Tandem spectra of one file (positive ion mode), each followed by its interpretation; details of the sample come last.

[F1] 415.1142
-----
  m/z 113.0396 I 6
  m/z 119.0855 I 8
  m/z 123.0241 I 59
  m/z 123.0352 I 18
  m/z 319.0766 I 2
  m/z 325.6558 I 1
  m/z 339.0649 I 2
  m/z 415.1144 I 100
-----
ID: C26H17F2O3+; most likely C26H16F2O3 as [M+H]+. No structure assigned. tR 18.9 min.
Candidates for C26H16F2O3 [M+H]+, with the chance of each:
- O=C(c1ccc(F)cc1)c1ccc(Oc2ccc(C(=O)c3ccc(F)cc3)cc2)cc1 0.49
- O=C(c1ccc(Oc2ccc(C(=O)c3cccc(F)c3)cc2)cc1)c1cccc(F)c1 0.05
- something else 0.46

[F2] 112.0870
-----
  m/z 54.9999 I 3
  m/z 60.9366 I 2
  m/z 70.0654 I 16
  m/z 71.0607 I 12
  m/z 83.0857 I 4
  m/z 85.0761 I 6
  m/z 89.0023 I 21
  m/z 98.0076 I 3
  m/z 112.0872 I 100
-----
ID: Fragment formulas: 85.0761 C4H9N2+, 71.0607 C3H7N2+, 70.0654 C4H8N+. Ion formula C5H10N3+; adduct and structure open. Likely class: Azoles. tR 19.5 min.

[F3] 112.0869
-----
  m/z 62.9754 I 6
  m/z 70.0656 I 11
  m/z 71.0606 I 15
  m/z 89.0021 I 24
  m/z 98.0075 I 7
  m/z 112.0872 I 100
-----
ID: Peaks explained: 71.0606 C3H7N2+, 70.0656 C4H8N+. Ion formula C5H10N3+; adduct and structure open. tR 19.6 min.

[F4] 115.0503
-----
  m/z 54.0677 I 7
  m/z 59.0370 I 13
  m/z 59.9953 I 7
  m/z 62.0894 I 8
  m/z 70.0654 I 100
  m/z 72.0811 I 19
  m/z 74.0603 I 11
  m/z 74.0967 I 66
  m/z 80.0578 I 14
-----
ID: Ion formula C4H7N2O2+; adduct and structure open. tR 19.8 min.

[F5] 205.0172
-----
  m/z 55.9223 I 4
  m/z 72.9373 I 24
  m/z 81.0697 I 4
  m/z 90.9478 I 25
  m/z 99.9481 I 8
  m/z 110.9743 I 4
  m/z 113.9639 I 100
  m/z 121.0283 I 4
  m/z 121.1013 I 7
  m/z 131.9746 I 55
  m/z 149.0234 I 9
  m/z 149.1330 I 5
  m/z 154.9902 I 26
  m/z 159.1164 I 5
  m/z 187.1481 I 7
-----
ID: Likely inorganic or metal-containing ion. tR 19.1 min.

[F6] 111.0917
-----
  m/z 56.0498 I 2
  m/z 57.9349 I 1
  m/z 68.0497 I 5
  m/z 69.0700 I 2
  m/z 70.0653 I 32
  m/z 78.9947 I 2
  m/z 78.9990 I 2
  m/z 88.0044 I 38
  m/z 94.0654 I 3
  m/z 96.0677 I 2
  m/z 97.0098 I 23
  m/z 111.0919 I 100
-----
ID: Peaks explained: 94.0654 C6H8N+, 70.0653 C4H8N+, 69.0700 C5H9+, 68.0497 C4H6N+, 56.0498 C3H6N+. Ion formula C6H11N2+; adduct and structure open. tR 19.8 min.

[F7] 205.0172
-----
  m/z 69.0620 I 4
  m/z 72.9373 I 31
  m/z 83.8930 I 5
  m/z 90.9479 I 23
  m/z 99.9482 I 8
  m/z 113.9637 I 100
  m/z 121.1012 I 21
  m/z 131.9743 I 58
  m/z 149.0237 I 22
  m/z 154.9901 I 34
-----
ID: Likely inorganic or metal-containing ion. tR 19.4 min.

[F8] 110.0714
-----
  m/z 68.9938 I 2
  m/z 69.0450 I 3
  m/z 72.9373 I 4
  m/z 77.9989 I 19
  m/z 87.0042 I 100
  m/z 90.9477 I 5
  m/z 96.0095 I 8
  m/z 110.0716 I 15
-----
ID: Best ion formula, uncertain: C5H8N3+. This scan alone may not settle the call. Much of the strong signal is not assigned to this ion. tR 19.5 min.

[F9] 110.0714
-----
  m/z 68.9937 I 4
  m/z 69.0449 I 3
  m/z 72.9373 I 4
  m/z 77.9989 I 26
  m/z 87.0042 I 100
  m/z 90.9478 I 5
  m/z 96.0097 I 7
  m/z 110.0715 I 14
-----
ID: Best ion formula, uncertain: C5H8N3+. This scan alone may not settle the call. Much of the strong signal is not assigned to this ion. tR 18.9 min.

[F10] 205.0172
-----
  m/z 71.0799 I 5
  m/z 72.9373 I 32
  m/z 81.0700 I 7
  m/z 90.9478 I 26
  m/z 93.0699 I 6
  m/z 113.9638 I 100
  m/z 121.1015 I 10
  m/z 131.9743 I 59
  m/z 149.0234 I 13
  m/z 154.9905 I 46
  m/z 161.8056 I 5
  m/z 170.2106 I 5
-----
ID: Likely inorganic or metal-containing ion. tR 19.3 min.

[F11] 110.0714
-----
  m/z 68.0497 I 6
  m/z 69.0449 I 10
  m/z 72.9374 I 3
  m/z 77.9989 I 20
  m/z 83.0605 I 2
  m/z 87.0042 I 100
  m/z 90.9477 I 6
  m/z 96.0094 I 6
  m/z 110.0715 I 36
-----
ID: Fragment formulas: 69.0449 C3H5N2+, 68.0497 C4H6N+. C5H8N3+; most likely C5H7N3 as [M+H]+. No structure assigned. Much of the strong signal is not assigned to this ion. tR 19.2 min.

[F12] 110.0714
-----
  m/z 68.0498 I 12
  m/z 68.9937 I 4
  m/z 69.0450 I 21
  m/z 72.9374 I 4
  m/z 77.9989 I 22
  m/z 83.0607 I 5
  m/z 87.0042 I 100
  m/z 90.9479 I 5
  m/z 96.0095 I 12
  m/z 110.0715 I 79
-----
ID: C5H8N3+; most likely C5H7N3 as [M+H]+. No structure assigned. Much of the strong signal is not assigned to this ion. tR 19.9 min.

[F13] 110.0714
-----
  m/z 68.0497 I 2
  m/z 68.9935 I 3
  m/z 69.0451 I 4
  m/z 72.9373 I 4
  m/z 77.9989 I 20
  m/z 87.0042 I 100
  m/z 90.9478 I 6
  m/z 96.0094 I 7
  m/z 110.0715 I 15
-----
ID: Best ion formula, uncertain: C5H8N3+. This scan alone may not settle the call. Much of the strong signal is not assigned to this ion. tR 19.0 min.

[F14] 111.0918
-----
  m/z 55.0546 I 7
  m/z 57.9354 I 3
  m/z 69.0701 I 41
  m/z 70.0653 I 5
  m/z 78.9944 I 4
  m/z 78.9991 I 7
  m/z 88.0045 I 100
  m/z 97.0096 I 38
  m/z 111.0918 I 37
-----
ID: Fragments: 69.0701 C5H9+, 55.0546 C4H7+. Best ion formula, uncertain: C6H11N2+. Much of the strong signal is not assigned to this ion. tR 19.2 min.

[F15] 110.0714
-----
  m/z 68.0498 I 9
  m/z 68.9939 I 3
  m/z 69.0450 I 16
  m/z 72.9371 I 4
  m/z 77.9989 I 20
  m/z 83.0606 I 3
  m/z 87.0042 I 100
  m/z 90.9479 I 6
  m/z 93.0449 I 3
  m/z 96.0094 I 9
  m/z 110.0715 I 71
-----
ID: Peaks explained: 69.0450 C3H5N2+, 68.0498 C4H6N+. C5H8N3+; most likely C5H7N3 as [M+H]+. No structure assigned. Much of the strong signal is not assigned to this ion. tR 19.8 min.

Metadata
Species: Camellia sinensis
Instrument: Thermo Q-Exactive Focus
Preparation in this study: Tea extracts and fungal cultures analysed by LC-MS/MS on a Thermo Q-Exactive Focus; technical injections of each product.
Sample: time: 1 years storage; treatment: Keemum an tea; factory: Anhui Huangshan Juhuite Tea Co. Ltd; material: dark tea leaves
Project: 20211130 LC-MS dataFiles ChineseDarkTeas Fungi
